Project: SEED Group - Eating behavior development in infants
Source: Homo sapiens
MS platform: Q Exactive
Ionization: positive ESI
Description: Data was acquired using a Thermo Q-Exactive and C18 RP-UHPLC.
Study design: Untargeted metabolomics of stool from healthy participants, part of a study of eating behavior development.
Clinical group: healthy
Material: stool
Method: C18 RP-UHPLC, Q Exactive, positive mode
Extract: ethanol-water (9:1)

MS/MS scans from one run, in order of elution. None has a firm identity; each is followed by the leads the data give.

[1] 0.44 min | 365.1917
strong (>30%): 138.055 [C7H8NO2+] 164.107 [C10H14NO+] 219.018 311.160 [C15H23N2O5+ (loss of 3 H2O)]
medium (5-30%): 72.081 [C4H10N+] 86.097 [C5H12N+] 98.975 126.055 [C6H8NO2+] 178.123 [C11H16NO+] 200.128 [C10H18NO3+] 233.070 237.028 261.028 329.171 [C15H25N2O6+ (loss of 2 H2O)]
Assignment: Tentative composition C15H29N2O8+.

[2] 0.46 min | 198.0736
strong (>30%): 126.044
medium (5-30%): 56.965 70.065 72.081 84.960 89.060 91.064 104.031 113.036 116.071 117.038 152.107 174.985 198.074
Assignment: Tentative composition C7H13NNaO4+. Another ion of the same compound would help confirm this. Some main peaks are unassigned, so the spectrum may be mixed.

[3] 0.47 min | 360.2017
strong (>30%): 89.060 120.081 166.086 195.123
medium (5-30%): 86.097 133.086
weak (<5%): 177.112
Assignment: Tentative formulas, best first: C17H30NO7+, score 0.75. Assuming C17H30NO7+: assigned ions: 195.123 C8H19O5+, 177.112 C8H17O4+, 166.086 C9H12NO2+, 89.060 C4H9O2+. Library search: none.

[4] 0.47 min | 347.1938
strong (>30%): 72.081 [C4H10N+] 86.097 [C5H12N+] 129.102 [C6H13N2O+] 130.050 [C5H8NO3+] 147.076 [C5H11N2O3+] 173.129 [C8H17N2O2+]
medium (5-30%): 74.060 [C3H8NO+] 84.044 [C4H6NO+] 84.081 [C5H10N+] 186.113 [C9H16NO3+] 187.144 [C9H19N2O2+] 200.139 [C9H18N3O2+] 201.123 [C9H17N2O3+] 293.149
Assignment: Ion C14H27N4O6+, likely [M+H]+ of C14H26N4O6; structure open.
Ranked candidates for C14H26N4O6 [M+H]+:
- 0.08 Leu-Ser-Gln, CC(C)CC(N)C(=O)NC(CO)C(=O)NC(CCC(N)=O)C(=O)O
- 0.06 Ser-Leu-Gln, CC(C)CC(NC(=O)C(N)CO)C(=O)NC(CCC(N)=O)C(=O)O
- 0.86 not listed

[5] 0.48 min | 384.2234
strong (>30%): 72.081 [C4H10N+] 86.097 [C5H12N+] 110.071 [C5H8N3+] 132.102 [C6H14NO2+] 136.076 [C8H10NO+] 192.102 [C11H14NO2+] 213.123 [C10H17N2O3+] 237.122 [C10H15N5O2+•]
medium (5-30%): 70.065 [C4H8N+] 103.039 [C4H7O3+] 120.081 [C8H10N+] 185.092 [C8H13N2O3+] 190.108 265.118 [C13H17N2O4+]
Assignment: Tentative composition C17H30N5O5+. Another ion of the same compound would help confirm this.

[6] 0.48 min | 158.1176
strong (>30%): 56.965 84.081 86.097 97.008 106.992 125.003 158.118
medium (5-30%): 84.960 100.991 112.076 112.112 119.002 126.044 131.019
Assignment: Ion C8H16NO2+, likely [M+H]+ of C8H15NO2; structure open. Some main peaks are unassigned, so the spectrum may be mixed.

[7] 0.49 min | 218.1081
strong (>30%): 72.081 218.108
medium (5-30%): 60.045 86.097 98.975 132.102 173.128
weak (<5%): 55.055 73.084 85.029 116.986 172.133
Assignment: Fragments with one fitting formula: 173.128 C8H17N2O2+, 172.133 C9H18NO2+. No formula scored well. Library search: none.

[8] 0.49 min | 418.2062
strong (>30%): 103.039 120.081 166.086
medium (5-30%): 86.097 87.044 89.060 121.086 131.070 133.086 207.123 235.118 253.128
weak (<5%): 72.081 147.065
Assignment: Tentative formulas, best first: C19H32NO9+, score 0.59. Assuming C19H32NO9+: main product ions: 253.128 C10H21O7+, 235.118 C10H19O6+, 207.123 C9H19O5+, 166.086 C9H12NO2+, 147.065 C6H11O4+, 131.070 C6H11O3+, 103.039 C4H7O3+, 89.060 C4H9O2+, 87.044 C4H7O2+. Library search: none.
